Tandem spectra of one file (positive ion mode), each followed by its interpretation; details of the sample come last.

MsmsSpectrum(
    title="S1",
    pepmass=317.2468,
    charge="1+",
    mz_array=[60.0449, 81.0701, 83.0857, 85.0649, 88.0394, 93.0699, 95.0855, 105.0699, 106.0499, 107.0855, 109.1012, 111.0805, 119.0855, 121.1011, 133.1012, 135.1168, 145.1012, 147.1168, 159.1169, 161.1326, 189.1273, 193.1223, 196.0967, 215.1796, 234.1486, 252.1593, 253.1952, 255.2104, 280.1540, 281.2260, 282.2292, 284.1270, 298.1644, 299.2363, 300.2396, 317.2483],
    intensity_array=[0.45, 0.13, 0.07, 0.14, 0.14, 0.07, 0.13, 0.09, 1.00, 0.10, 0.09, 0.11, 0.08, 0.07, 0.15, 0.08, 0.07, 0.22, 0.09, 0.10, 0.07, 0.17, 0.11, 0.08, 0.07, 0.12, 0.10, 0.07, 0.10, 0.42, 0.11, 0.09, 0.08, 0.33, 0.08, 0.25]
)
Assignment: The ion is C21H33O2+. Retention 174 s.

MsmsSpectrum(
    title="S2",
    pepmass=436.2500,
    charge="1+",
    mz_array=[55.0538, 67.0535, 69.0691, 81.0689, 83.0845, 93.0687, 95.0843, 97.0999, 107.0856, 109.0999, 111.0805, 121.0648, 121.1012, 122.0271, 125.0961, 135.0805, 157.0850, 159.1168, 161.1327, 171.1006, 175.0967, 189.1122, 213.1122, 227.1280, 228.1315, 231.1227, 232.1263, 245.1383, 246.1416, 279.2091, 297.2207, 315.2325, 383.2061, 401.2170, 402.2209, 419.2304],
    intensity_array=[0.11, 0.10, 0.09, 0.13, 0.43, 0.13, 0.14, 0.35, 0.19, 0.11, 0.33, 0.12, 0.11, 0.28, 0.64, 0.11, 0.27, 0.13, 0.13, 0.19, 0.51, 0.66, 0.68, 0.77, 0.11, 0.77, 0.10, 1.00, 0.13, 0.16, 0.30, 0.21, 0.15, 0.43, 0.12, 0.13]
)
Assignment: Ion C24H38NO4S+, likely [M+H]+ of C24H37NO4S; structure open. This scan alone may not settle the call. Retention 173 s.
Structure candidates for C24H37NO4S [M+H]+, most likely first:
  CC(=O)C1C(SCC(N)C(=O)O)CC2C3CC=C4CC(O)CCC4(C)C3CCC21C, p=0.39
  not listed, p=0.61
Fragment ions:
  55.0538 = C4H7+
  67.0535 = C5H7+
  69.0691 = C5H9+
  107.0856 = C8H11+
  111.0805 = C7H11O+
  121.0648 = C8H9O+
  121.1012 = C9H13+
  122.0271 = C3H8NO2S+
  125.0961 = C8H13O+
  135.0805 = C9H11O+
  157.0850 = C8H13O3+
  159.1168 = C12H15+
  161.1327 = C12H17+
  171.1006 = C9H15O3+
  175.0967 = C8H15O4+
  189.1122 = C9H17O4+
  213.1122 = C11H17O4+
  227.1280 = C12H19O4+
  279.2091 = C21H27+ (loss of C3H11NO4S)
  297.2207 = C21H29O+ (loss of C3H9NO3S)
  315.2325 = C21H31O2+ (loss of C3H7NO2S)
  383.2061 = C24H31O2S+ (loss of 2 H2O + NH3)
  401.2170 = C24H33O3S+ (loss of H2O + NH3)

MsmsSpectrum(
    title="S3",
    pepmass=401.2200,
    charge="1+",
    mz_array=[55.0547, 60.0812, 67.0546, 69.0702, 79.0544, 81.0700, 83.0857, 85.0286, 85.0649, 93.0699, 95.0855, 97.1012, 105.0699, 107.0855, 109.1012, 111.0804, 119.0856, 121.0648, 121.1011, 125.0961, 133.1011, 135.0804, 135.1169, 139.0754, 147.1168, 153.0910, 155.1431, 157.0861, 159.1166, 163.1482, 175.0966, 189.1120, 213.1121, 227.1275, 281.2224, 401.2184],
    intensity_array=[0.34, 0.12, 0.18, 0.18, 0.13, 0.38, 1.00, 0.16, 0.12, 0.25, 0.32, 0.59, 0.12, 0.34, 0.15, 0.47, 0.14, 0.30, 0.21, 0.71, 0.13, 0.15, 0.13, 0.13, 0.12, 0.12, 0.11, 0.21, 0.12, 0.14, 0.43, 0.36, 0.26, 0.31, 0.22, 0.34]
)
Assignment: Tentative composition C20H33O8+. Retention 175 s.
Fragment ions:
  55.0547 = C4H7+
  67.0546 = C5H7+
  69.0702 = C5H9+
  79.0544 = C6H7+
  81.0700 = C6H9+
  83.0857 = C6H11+
  85.0286 = C4H5O2+
  85.0649 = C5H9O+
  93.0699 = C7H9+
  95.0855 = C7H11+
  97.1012 = C7H13+
  105.0699 = C8H9+
  107.0855 = C8H11+
  109.1012 = C8H13+
  111.0804 = C7H11O+
  119.0856 = C9H11+
  121.0648 = C8H9O+
  121.1011 = C9H13+
  125.0961 = C8H13O+
  133.1011 = C10H13+
  135.0804 = C9H11O+
  135.1169 = C10H15+
  139.0754 = C8H11O2+
  147.1168 = C11H15+
  153.0910 = C9H13O2+
  155.1431 = C10H19O+
  157.0861 = C8H13O3+
  159.1166 = C12H15+
  163.1482 = C12H19+
  175.0966 = C8H15O4+
  189.1120 = C9H17O4+
  213.1121 = C11H17O4+ (loss of C9H16O4)
  227.1275 = C12H19O4+ (loss of C8H14O4)
  401.2184 = C20H33O8+ (precursor)

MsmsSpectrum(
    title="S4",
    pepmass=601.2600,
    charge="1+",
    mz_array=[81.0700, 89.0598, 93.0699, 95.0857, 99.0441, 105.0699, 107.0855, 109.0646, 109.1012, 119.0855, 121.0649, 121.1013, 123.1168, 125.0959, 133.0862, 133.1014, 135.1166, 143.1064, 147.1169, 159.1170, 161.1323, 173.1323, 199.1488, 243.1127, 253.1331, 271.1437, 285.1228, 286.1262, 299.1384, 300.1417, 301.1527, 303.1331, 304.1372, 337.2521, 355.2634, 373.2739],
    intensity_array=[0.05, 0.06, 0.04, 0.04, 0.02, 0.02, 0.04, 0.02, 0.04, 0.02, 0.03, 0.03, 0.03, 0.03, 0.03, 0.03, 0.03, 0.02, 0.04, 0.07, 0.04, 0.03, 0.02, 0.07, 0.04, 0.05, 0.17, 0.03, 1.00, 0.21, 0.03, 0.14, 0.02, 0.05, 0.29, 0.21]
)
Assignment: Low-mass fragments fit 159.1170 C12H15+, 89.0598 C4H9O2+. No confident formula. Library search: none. Retention 172 s.

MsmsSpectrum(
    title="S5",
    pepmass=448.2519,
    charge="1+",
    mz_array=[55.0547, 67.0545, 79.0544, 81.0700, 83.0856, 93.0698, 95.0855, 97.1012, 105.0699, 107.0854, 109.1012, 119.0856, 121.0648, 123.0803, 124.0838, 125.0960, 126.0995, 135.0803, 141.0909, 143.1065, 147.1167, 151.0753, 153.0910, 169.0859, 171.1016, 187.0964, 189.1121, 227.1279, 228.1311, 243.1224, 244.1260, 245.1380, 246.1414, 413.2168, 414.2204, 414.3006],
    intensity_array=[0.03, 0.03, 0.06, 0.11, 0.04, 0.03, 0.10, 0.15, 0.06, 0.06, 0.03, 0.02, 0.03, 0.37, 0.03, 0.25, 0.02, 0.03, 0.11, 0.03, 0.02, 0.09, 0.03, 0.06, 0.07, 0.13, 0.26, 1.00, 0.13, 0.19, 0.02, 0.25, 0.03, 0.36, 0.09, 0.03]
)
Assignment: Tentative composition C21H38NO9+. Retention 176 s.
Fragment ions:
  79.0544 = C6H7+
  81.0700 = C6H9+
  95.0855 = C7H11+
  97.1012 = C7H13+
  105.0699 = C8H9+
  107.0854 = C8H11+
  123.0803 = C8H11O+
  125.0960 = C8H13O+
  141.0909 = C8H13O2+
  151.0753 = C9H11O2+
  169.0859 = C9H13O3+
  171.1016 = C9H15O3+
  187.0964 = C9H15O4+
  189.1121 = C9H17O4+
  227.1279 = C12H19O4+
  243.1224 = C12H19O5+
  245.1380 = C12H21O5+
  413.2168 = C21H33O8+ (loss of H2O + NH3)

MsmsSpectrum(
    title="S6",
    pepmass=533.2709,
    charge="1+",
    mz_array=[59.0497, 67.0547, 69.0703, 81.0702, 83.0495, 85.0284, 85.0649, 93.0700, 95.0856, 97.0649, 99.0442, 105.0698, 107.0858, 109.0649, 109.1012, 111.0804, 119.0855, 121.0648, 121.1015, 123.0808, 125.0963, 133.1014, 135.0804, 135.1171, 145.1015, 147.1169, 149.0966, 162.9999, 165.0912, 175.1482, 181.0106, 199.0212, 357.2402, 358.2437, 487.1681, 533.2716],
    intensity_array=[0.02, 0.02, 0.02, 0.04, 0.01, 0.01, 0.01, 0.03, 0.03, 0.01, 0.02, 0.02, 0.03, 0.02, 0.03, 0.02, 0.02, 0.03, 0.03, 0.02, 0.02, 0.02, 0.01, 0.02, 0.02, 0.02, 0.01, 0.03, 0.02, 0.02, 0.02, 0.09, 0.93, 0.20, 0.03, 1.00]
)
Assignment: Tentative composition C27H42NaO9+. Retention 175 s.
Fragment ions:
  81.0702 = C6H9+
  199.0212 = C6H8NaO6+
  357.2402 = C21H34NaO3+ (loss of C6H8O6)
  533.2716 = C27H42NaO9+ (precursor)

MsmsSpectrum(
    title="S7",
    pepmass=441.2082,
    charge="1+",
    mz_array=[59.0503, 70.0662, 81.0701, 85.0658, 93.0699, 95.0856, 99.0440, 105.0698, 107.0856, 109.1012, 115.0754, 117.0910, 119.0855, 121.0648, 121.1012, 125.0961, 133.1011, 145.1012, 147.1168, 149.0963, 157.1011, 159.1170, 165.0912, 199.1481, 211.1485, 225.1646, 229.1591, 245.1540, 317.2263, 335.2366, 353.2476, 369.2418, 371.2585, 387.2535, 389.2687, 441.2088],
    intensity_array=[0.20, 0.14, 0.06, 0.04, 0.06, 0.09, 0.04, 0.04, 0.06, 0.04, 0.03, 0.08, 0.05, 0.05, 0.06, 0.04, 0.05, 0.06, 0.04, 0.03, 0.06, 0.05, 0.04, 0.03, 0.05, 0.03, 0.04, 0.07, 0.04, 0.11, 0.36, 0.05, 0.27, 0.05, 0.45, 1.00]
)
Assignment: Low-mass fragments fit 159.1170 C12H15+, 157.1011 C12H13+, 147.1168 C11H15+, 145.1012 C11H13+, 133.1011 C10H13+, 121.1012 C9H13+, 119.0855 C9H11+, 109.1012 C8H13+, 107.0856 C8H11+, 105.0698 C8H9+, 95.0856 C7H11+, 93.0699 C7H9+, 85.0658 C5H9O+, 81.0701 C6H9+. No confident formula. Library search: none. Retention 177 s.

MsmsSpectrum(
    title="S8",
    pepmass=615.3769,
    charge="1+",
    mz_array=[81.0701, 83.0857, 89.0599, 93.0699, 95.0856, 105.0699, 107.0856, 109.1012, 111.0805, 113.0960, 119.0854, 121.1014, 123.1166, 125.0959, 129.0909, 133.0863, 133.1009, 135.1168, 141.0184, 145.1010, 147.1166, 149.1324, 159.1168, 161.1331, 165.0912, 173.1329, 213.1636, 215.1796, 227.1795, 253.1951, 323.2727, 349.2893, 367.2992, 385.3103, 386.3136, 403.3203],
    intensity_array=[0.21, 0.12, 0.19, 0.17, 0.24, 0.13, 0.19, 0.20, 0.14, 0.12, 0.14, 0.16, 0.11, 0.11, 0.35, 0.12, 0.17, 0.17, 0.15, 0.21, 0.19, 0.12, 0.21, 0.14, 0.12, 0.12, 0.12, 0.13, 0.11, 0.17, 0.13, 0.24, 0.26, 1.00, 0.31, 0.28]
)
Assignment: Tentative composition C32H55O11+. This scan alone may not settle the call. Retention 177 s.
Fragment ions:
  81.0701 = C6H9+
  83.0857 = C6H11+
  89.0599 = C4H9O2+
  93.0699 = C7H9+
  95.0856 = C7H11+
  105.0699 = C8H9+
  107.0856 = C8H11+
  109.1012 = C8H13+
  111.0805 = C7H11O+
  113.0960 = C7H13O+
  119.0854 = C9H11+
  121.1014 = C9H13+
  123.1166 = C9H15+
  125.0959 = C8H13O+
  129.0909 = C7H13O2+
  133.0863 = C6H13O3+
  133.1009 = C10H13+
  135.1168 = C10H15+
  141.0184 = C6H5O4+
  145.1010 = C11H13+
  147.1166 = C11H15+
  149.1324 = C11H17+
  159.1168 = C12H15+
  161.1331 = C12H17+
  165.0912 = C10H13O2+
  173.1329 = C13H17+
  213.1636 = C16H21+
  215.1796 = C16H23+
  227.1795 = C17H23+
  253.1951 = C19H25+
  323.2727 = C24H35+
  385.3103 = C26H41O2+
  403.3203 = C26H43O3+

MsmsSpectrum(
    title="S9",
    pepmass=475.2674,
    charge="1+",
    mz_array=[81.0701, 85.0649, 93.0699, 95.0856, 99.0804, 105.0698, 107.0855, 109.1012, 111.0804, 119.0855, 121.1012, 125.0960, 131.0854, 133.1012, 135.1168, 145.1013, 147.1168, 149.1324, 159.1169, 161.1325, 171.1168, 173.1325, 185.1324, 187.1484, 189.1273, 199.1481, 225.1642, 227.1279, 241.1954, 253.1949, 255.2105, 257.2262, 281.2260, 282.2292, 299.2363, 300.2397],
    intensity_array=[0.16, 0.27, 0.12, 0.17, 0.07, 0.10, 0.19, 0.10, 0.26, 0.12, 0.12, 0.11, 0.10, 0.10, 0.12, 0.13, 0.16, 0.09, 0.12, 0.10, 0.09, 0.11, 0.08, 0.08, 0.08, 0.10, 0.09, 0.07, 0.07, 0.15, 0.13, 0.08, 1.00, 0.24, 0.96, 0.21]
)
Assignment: Mass differences fit C6H8O6 to 299.2363. Low-mass fragments fit 173.1325 C13H17+, 171.1168 C13H15+, 161.1325 C12H17+, 159.1169 C12H15+, 149.1324 C11H17+, 147.1168 C11H15+, 145.1013 C11H13+, 135.1168 C10H15+, 133.1012 C10H13+, 131.0854 C10H11+, 121.1012 C9H13+, 119.0855 C9H11+, 109.1012 C8H13+, 107.0855 C8H11+, 105.0698 C8H9+, 95.0856 C7H11+, 93.0699 C7H9+, 81.0701 C6H9+. No confident formula. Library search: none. Retention 175 s.

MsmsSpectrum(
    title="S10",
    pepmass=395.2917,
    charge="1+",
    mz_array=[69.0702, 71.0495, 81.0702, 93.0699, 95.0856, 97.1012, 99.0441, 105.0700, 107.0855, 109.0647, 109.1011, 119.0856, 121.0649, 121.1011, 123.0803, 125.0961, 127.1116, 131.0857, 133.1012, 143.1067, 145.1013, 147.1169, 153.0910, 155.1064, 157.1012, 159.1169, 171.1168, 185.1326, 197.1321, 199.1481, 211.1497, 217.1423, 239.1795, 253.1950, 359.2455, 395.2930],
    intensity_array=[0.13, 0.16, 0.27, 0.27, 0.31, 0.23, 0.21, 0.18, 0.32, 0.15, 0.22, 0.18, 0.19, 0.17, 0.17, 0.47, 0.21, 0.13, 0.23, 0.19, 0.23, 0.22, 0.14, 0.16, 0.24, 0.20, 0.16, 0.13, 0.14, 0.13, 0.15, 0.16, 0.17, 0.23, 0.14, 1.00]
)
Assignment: Tentative composition C27H39O2+. This scan alone may not settle the call. Retention 171 s.
Fragment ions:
  69.0702 = C5H9+
  71.0495 = C4H7O+
  81.0702 = C6H9+
  93.0699 = C7H9+
  95.0856 = C7H11+
  97.1012 = C7H13+
  99.0441 = C5H7O2+
  105.0700 = C8H9+
  107.0855 = C8H11+
  109.0647 = C7H9O+
  109.1011 = C8H13+
  119.0856 = C9H11+
  121.0649 = C8H9O+
  121.1011 = C9H13+
  123.0803 = C8H11O+
  125.0961 = C8H13O+
  127.1116 = C8H15O+
  131.0857 = C10H11+
  133.1012 = C10H13+
  143.1067 = C8H15O2+
  145.1013 = C11H13+
  147.1169 = C11H15+
  153.0910 = C9H13O2+
  155.1064 = C9H15O2+
  157.1012 = C12H13+
  159.1169 = C12H15+
  171.1168 = C13H15+
  185.1326 = C14H17+
  197.1321 = C15H17+ (loss of C12H22O2)
  199.1481 = C15H19+ (loss of C12H20O2)
  239.1795 = C18H23+ (loss of C9H16O2)
  253.1950 = C19H25+ (loss of C8H14O2)
  395.2930 = C27H39O2+ (precursor)

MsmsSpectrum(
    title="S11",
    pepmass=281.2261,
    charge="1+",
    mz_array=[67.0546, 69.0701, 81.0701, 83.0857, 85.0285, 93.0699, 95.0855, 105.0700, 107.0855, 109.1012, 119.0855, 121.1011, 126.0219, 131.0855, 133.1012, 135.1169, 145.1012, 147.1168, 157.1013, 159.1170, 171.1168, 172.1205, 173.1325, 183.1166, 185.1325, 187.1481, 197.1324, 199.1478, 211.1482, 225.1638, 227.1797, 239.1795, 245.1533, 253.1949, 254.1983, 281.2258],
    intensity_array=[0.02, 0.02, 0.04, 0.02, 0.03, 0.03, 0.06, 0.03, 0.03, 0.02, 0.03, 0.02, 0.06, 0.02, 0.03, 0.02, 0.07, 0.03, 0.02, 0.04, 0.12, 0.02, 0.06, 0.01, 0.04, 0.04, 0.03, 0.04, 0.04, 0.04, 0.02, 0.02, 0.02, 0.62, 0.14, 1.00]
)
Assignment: Tentative composition C21H29+. Retention 174 s.
Fragment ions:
  81.0701 = C6H9+
  93.0699 = C7H9+ (loss of C14H20)
  95.0855 = C7H11+ (loss of C14H18)
  105.0700 = C8H9+ (loss of C13H20)
  107.0855 = C8H11+ (loss of C13H18)
  119.0855 = C9H11+ (loss of C12H18)
  133.1012 = C10H13+ (loss of C11H16)
  145.1012 = C11H13+ (loss of C10H16)
  147.1168 = C11H15+ (loss of C10H14)
  159.1170 = C12H15+ (loss of C9H14)
  171.1168 = C13H15+ (loss of C8H14)
  173.1325 = C13H17+ (loss of C8H12)
  185.1325 = C14H17+ (loss of C7H12)
  187.1481 = C14H19+ (loss of C7H10)
  197.1324 = C15H17+ (loss of C6H12)
  199.1478 = C15H19+ (loss of C6H10)
  211.1482 = C16H19+ (loss of C5H10)
  225.1638 = C17H21+ (loss of C4H8)
  253.1949 = C19H25+ (loss of C2H4)
  281.2258 = C21H29+ (precursor)

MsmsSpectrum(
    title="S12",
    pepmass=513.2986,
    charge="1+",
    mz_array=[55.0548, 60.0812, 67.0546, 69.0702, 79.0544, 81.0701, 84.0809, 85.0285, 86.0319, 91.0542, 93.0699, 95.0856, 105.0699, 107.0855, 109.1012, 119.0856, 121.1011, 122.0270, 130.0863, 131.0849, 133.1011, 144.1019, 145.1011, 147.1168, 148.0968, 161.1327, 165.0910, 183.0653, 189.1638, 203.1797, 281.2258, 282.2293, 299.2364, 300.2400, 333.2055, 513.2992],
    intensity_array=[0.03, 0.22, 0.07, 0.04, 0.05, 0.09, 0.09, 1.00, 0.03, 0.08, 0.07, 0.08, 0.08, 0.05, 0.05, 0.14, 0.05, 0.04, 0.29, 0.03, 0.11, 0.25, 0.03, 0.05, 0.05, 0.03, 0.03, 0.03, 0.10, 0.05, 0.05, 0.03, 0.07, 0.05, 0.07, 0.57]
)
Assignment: Tentative composition C26H45N2O6S+. Another ion of the same compound would help confirm this. Retention 174 s.
Fragment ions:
  60.0812 = C3H10N+
  67.0546 = C5H7+
  79.0544 = C6H7+
  81.0701 = C6H9+
  84.0809 = C5H10N+
  85.0285 = C4H5O2+
  91.0542 = C7H7+
  93.0699 = C7H9+
  95.0856 = C7H11+
  105.0699 = C8H9+
  107.0855 = C8H11+
  109.1012 = C8H13+
  119.0856 = C9H11+
  121.1011 = C9H13+
  122.0270 = C3H8NO2S+
  130.0863 = C6H12NO2+
  133.1011 = C10H13+
  144.1019 = C7H14NO2+
  147.1168 = C11H15+
  148.0968 = C6H14NO3+
  189.1638 = C14H21+
  203.1797 = C15H23+
  281.2258 = C21H29+
  299.2364 = C21H31O+
  333.2055 = C20H29O4+ (loss of C6H16N2O2S)
  513.2992 = C26H45N2O6S+ (precursor)

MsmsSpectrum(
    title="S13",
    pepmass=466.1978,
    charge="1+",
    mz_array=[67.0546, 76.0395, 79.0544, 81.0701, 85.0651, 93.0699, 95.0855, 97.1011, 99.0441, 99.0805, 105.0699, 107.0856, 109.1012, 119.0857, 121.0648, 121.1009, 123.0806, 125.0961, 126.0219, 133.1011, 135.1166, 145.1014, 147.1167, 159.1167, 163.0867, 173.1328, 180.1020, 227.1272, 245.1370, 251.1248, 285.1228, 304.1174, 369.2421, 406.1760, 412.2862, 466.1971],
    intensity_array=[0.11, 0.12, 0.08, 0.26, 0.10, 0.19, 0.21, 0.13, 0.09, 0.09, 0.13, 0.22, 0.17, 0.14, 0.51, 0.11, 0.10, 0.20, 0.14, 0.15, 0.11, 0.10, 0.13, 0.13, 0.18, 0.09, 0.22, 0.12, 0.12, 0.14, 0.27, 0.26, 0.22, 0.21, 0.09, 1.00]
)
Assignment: Ion C25H28N3O6+, likely [M+H]+ of C25H27N3O6; structure open. Likely class: Tetrapyrroles and derivatives. This scan alone may not settle the call. Retention 176 s.
Structure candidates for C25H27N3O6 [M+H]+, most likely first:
  Uroerythrin, C=CC1=C(C)C(=O)N=C1C=c1[nH]c(=Cc2[nH]c(O)c(C)c2CCC(=O)O)c(CCC(=O)O)c1C, p=0.24
  C=CC1=C(C)C(=Cc2[nH]c(C=C3NC(=O)C(C)=C3CCC(=O)O)c(CCC(=O)O)c2C)NC1=O, p=0.20
  not listed, p=0.56
Fragment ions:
  67.0546 = C5H7+
  76.0395 = C2H6NO2+
  79.0544 = C6H7+
  81.0701 = C6H9+
  85.0651 = C5H9O+
  93.0699 = C7H9+
  95.0855 = C7H11+
  97.1011 = C7H13+
  99.0441 = C5H7O2+
  99.0805 = C6H11O+
  105.0699 = C8H9+
  107.0856 = C8H11+
  109.1012 = C8H13+
  119.0857 = C9H11+
  121.0648 = C8H9O+
  121.1009 = C9H13+
  123.0806 = C8H11O+
  125.0961 = C8H13O+
  133.1011 = C10H13+
  135.1166 = C10H15+
  145.1014 = C11H13+
  147.1167 = C11H15+
  159.1167 = C12H15+
  163.0867 = C9H11N2O+
  173.1328 = C13H17+
  180.1020 = C10H14NO2+
  227.1272 = C12H19O4+
  251.1248 = C9H19N2O6+
  285.1228 = C16H17N2O3+ (loss of C9H11NO3)
  304.1174 = C16H18NO5+ (loss of C9H10N2O)
  406.1760 = C23H24N3O4+ (loss of C2H4O2)
  466.1971 = C25H28N3O6+ (precursor)

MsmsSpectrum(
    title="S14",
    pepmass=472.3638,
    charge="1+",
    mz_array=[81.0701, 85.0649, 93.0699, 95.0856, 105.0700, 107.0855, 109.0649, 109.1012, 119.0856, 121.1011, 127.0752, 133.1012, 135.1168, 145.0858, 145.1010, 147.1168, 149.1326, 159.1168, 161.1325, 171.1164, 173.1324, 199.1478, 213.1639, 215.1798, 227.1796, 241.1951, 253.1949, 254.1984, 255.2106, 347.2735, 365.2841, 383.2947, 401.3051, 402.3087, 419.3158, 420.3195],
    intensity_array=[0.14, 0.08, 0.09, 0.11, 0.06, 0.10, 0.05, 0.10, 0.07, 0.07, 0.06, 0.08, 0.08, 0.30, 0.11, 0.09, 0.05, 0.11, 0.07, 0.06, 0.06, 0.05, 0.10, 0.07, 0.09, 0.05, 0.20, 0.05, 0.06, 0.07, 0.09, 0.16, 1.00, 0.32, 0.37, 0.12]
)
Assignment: Ion C26H50NO6+, likely [M+NH4]+ of C26H46O6; structure open. Likely class: Steroids and steroid derivatives. Retention 177 s.
Structure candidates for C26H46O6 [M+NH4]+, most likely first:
  27-Norcholestanehexol, CC(CCC(O)C(O)CO)C1CCC2C3C(O)CC4CC(O)CCC4(C)C3CC(O)C12C, p=0.44
  not listed, p=0.56
Fragment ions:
  81.0701 = C6H9+
  85.0649 = C5H9O+
  93.0699 = C7H9+
  95.0856 = C7H11+
  105.0700 = C8H9+
  107.0855 = C8H11+
  109.0649 = C7H9O+
  109.1012 = C8H13+
  119.0856 = C9H11+
  121.1011 = C9H13+
  127.0752 = C7H11O2+
  133.1012 = C10H13+
  135.1168 = C10H15+
  145.0858 = C7H13O3+
  145.1010 = C11H13+
  147.1168 = C11H15+
  149.1326 = C11H17+
  159.1168 = C12H15+
  161.1325 = C12H17+
  171.1164 = C13H15+
  173.1324 = C13H17+
  199.1478 = C15H19+
  213.1639 = C16H21+
  215.1798 = C16H23+
  227.1796 = C17H23+
  241.1951 = C18H25+
  253.1949 = C19H25+
  255.2106 = C19H27+
  383.2947 = C26H39O2+ (loss of H11NO4)
  401.3051 = C26H41O3+ (loss of H9NO3)
  419.3158 = C26H43O4+ (loss of 2 H2O + NH3)

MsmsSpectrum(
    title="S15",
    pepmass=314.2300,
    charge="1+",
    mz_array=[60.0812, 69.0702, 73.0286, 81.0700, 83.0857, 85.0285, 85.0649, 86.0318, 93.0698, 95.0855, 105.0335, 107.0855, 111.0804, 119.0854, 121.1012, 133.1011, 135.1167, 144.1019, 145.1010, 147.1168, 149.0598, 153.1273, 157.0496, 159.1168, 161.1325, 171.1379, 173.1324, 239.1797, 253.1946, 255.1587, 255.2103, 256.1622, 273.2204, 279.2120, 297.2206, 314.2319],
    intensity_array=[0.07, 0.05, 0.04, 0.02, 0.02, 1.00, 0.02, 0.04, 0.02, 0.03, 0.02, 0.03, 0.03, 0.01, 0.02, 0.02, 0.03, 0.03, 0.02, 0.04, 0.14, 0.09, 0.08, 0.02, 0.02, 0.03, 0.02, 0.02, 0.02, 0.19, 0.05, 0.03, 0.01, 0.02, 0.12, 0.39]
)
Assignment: Tentative composition C17H32NO4+. Retention 173 s.
Fragment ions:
  60.0812 = C3H10N+
  69.0702 = C5H9+
  85.0285 = C4H5O2+
  149.0598 = C9H9O2+ (loss of C8H23NO2)
  153.1273 = C10H17O+ (loss of C7H15NO3)
  157.0496 = C7H9O4+ (loss of C10H23N)
  255.1587 = C14H23O4+ (loss of C3H9N)
  314.2319 = C17H32NO4+ (precursor)

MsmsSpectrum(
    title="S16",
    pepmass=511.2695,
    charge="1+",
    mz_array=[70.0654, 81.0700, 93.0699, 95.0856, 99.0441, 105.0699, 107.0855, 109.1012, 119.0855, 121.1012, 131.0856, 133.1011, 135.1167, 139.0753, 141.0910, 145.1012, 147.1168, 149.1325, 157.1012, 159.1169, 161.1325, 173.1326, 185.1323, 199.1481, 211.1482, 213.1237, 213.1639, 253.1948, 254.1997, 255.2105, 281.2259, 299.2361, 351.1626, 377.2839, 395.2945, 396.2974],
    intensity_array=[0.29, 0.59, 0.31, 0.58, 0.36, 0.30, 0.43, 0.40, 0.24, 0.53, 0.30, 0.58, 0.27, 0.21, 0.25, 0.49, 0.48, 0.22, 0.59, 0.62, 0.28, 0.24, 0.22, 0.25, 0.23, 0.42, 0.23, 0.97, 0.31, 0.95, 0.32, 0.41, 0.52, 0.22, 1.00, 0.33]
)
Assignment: Low-mass fragments fit 173.1326 C13H17+, 161.1325 C12H17+, 159.1169 C12H15+, 157.1012 C12H13+, 149.1325 C11H17+, 147.1168 C11H15+, 145.1012 C11H13+, 135.1167 C10H15+, 133.1011 C10H13+, 131.0856 C10H11+, 121.1012 C9H13+, 119.0855 C9H11+, 109.1012 C8H13+, 107.0855 C8H11+, 105.0699 C8H9+, 95.0856 C7H11+, 93.0699 C7H9+, 81.0700 C6H9+, 70.0654 C4H8N+. Often a marker: 70.0654 (proline immonium); isomers are possible. No confident formula. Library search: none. Retention 176 s.

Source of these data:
Organism: Homo sapiens
Instrument: Q Exactive
Time: day 9
Extract: ethanol-water (9:1)
Material: feces
Method: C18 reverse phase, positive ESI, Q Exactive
